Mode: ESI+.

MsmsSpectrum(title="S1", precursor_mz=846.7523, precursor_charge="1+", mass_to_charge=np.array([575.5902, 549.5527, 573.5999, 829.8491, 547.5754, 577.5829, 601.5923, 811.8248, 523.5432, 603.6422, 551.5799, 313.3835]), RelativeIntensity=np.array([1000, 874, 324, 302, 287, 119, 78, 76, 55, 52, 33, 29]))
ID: Tentative composition C53H100NO6+. Observed at 27.5 min.

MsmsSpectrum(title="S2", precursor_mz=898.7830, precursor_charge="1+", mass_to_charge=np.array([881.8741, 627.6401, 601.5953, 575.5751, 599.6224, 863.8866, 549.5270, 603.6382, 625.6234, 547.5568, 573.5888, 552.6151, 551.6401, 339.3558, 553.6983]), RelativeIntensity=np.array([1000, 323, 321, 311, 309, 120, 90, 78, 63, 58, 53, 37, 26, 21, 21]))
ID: Tentative composition C57H104NO6+. This scan alone may not settle the call. Observed at 27.5 min.

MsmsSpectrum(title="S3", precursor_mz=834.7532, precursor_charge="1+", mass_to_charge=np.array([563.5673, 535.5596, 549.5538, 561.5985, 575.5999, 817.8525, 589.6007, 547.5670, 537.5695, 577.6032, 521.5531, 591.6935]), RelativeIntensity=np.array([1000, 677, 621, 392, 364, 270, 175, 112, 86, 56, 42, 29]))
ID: The ion is C52H100NO6+. This scan alone may not settle the call. Observed at 27.5 min.

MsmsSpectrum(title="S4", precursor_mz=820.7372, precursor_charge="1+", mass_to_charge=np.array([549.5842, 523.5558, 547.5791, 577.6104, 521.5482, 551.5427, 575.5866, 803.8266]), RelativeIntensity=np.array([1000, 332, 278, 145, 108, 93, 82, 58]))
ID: The ion is C51H98NO6+. This scan alone may not settle the call. Observed at 27.5 min.

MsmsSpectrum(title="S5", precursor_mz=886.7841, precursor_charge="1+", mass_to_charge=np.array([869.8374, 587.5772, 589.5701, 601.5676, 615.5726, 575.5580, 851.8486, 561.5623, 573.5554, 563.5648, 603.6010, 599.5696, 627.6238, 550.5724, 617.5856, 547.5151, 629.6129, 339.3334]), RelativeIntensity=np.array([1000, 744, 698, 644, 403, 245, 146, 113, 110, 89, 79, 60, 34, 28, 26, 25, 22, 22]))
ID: The ion is C56H104NO6+. This scan alone may not settle the call. Observed at 27.6 min.

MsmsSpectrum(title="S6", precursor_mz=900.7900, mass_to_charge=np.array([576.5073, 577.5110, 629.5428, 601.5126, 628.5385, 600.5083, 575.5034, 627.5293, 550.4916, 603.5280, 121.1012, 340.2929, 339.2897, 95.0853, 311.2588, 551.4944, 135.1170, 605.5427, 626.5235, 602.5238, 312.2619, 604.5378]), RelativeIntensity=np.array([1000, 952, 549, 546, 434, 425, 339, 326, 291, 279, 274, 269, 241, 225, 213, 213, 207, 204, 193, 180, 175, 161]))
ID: Tentative composition C57H104NO6+. The selected precursor is its M+2 isotope peak. Observed at 27.6 min.

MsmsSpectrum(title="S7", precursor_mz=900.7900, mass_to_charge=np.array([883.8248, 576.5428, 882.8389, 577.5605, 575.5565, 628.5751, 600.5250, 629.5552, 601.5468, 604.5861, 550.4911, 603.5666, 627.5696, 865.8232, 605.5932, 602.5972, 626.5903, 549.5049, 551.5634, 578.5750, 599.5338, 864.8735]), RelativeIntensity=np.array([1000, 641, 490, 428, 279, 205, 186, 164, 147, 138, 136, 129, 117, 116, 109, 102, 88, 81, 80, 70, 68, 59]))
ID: Tentative composition C57H104NO6+. The selected precursor is its M+2 isotope peak. Observed at 27.6 min.

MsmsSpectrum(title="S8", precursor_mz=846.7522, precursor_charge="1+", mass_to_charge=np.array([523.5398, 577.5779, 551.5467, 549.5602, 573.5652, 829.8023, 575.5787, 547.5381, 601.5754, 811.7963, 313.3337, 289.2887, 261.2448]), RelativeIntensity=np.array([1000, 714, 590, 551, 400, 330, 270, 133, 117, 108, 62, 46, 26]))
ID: Tentative composition C53H100NO6+. This scan alone may not settle the call. Observed at 27.6 min.

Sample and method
Source: Homo sapiens
MS platform: LTQ Orbitrap Velos
Run details: time: 8 h; extract: chloroform/methanol lipid phase (MPLEx); method: lipidomics LC-MS/MS positive mode, LTQ Orbitrap Velos; material: hepatocarcinoma cell line cells; treatment: Ebola virus infection
Dataset: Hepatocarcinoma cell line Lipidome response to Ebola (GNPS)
Tags: omics, lipidomics, Ebola
MassIVE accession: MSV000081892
